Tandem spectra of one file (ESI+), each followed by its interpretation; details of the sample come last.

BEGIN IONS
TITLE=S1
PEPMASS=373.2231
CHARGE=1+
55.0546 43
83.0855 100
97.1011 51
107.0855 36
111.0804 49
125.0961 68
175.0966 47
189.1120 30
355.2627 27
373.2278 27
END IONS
Ion formula probably C19H33O7+. This scan alone may not settle the call. (p = 0.85). Eluted at 208 s.
Annotated peaks: 189.1120 = C9H17O4+; 175.0966 = C8H15O4+; 111.0804 = C7H11O+; 107.0855 = C8H11+; 97.1011 = C7H13+; 83.0855 = C6H11+; 55.0546 = C4H7+

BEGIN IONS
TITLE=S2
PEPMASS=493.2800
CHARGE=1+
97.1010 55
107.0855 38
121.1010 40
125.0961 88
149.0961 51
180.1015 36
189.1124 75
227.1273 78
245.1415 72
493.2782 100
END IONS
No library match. Formula: undetermined. Low-mass fragments fit 121.1010 C9H13+, 107.0855 C8H11+, 97.1010 C7H13+. Eluted at 207 s.

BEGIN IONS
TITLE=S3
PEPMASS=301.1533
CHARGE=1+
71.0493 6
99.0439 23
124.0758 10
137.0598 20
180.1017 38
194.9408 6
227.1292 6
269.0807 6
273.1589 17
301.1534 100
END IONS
Ion formula probably C15H22N2NaO3+. This spectrum alone may not be enough to confirm it. (p = 0.55). Eluted at 208 s.
Annotated peaks: 301.1534 = C15H22N2NaO3+ precursor; 273.1589 = C14H22N2NaO2+ (CO lost); 180.1017 = C10H14NO2+; 137.0598 = C8H9O2+; 124.0758 = C7H10NO+; 99.0439 = C5H7O2+; 71.0493 = C4H7O+

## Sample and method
Organism or sample type: Homo sapiens
Instrument: Q Exactive
Preparation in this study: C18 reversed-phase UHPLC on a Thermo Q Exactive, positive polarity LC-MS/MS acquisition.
Material: feces
Method: C18 RP-UHPLC, positive mode, Q Exactive
Project: ONR HumanStudy
